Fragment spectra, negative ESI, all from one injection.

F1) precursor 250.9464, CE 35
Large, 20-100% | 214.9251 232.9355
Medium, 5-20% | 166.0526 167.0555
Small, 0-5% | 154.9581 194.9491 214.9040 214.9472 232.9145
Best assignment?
Likely inorganic or metal-containing ion. Confidence 0.80. RT = 1234 s

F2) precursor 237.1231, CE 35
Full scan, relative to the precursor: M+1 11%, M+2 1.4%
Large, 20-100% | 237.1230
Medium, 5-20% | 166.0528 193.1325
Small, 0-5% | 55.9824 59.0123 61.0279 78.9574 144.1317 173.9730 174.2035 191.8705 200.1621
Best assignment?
Tentative composition C12H17N2O3-. A better scan would help confirm this. RT = 1241 s

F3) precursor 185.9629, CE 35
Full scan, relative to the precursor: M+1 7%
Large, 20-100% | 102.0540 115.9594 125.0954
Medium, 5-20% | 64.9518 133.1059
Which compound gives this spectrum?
Likely inorganic or metal-containing ion. A better scan would help confirm this. Confidence 0.78. RT = 1241 s

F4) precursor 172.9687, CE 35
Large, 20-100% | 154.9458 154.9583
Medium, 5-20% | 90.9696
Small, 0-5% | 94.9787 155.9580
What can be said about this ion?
Likely inorganic or metal-containing ion. Confidence 0.80. RT = 1244 s

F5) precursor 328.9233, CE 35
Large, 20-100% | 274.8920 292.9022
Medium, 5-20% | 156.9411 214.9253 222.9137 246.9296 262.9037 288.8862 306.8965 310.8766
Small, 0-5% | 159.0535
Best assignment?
Likely inorganic or metal-containing ion. Confidence 0.80. RT = 1244 s

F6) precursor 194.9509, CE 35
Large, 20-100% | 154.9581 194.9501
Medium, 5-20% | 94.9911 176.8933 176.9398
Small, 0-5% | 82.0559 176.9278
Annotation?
Likely inorganic or metal-containing ion. Confidence 0.80. RT = 1248 s

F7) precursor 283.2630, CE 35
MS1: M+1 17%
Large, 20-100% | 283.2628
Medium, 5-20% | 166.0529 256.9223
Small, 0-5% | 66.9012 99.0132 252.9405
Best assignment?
Ion formula C18H35O2-; adduct and structure open. RT = 1251 s

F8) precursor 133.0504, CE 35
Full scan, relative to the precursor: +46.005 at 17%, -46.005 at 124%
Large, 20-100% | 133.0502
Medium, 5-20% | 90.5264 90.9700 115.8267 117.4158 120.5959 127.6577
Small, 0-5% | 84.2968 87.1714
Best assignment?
Tentative composition C5H9O4-. A better scan would help confirm this. RT = 1255 s

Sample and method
Species: Mus musculus
Acquired on: Thermo Q Exactive Orbitrap
Material: fetal brain
Time: embryonic day 18
Treatment: 13C-glucose infusion of dam for 3 hours
Genotype: wild type dam
Health: normal pregnancy (euglycemic)
Data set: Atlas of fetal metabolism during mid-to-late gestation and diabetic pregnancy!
